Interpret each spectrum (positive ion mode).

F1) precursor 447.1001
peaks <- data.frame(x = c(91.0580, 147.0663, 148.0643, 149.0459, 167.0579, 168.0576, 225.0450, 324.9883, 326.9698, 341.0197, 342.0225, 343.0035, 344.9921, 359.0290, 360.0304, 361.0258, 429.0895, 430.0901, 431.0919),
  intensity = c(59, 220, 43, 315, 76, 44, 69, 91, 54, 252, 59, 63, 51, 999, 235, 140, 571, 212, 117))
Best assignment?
Likely siloxane background ion. (p = 0.95). RT = 5.4 min

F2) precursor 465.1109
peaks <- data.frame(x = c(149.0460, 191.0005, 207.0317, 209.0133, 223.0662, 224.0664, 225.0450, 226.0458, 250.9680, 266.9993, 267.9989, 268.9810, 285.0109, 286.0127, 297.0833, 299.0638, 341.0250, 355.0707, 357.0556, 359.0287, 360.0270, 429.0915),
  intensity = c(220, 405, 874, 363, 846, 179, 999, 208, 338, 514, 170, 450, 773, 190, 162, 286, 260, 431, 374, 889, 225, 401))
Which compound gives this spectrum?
Likely siloxane background ion. (p = 0.95). RT = 5.4 min

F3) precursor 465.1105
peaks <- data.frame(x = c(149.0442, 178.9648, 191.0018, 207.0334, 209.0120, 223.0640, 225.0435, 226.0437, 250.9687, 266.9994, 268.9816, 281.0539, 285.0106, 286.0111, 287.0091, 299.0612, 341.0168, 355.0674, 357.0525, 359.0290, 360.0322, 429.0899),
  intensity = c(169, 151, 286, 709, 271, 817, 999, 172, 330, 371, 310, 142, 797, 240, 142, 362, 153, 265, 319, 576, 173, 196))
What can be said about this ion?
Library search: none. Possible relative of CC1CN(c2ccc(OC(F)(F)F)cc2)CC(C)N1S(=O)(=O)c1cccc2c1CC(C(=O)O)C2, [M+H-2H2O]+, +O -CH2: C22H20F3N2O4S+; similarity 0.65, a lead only. No formula scored well. Losses from the precursor: 2 H2O to 429.0899. RT = 5.4 min

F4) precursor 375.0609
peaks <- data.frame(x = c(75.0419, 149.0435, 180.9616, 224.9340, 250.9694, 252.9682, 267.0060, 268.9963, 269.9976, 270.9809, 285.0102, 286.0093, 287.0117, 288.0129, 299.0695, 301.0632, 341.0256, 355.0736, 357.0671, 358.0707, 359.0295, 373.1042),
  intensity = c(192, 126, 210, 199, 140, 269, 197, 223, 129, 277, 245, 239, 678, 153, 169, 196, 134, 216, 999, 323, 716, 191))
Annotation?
Best ion formula, uncertain: C17H17ClNaO6+. RT = 5.4 min

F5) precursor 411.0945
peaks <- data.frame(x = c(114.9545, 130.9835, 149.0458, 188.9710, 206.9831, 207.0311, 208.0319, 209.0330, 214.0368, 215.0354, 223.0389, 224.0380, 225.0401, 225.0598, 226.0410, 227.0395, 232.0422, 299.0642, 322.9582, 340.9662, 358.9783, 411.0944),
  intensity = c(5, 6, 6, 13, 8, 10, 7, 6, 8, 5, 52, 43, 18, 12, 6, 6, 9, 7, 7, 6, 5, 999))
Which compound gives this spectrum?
Likely metal adduct ion. (p = 0.54). RT = 5.4 min

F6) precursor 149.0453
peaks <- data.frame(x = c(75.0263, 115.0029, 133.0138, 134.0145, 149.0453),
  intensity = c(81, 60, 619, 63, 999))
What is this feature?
Composition C5H9O5+; not identified further. This scan alone may not settle the call. (p = 0.90). RT = 5.4 min.
Peak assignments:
- 149.0453 = C5H9O5+ precursor
- 133.0138 = C4H5O5+ (loss of CH4)
- 115.0029 = C4H3O4+ (loss of CH6O)

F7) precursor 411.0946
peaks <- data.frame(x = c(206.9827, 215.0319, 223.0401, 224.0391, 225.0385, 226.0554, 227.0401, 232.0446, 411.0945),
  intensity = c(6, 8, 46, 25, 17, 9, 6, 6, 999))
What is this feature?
Likely metal adduct ion. (p = 0.54). RT = 5.5 min

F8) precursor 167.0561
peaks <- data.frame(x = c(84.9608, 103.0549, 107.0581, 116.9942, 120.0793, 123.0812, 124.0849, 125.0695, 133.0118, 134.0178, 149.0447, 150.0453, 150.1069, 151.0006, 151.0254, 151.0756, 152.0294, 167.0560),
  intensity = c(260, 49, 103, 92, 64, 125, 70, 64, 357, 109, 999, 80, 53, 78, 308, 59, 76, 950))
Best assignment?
Composition C6H15OS2+; not identified further. This ion alone may not settle the call. RT = 5.5 min

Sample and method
Organism or sample type: Paraeggerthella hongkongensis
MS platform: maXis
Preparation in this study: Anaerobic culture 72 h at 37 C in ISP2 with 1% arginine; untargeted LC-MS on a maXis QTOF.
Sample metadata: setting: anaerobic, 37 C; time: 72 h; medium: ISP2 with 1% arginine; method: maXis; strain: RC22A
Title: UCSF E lenta cultures of 30 isolates
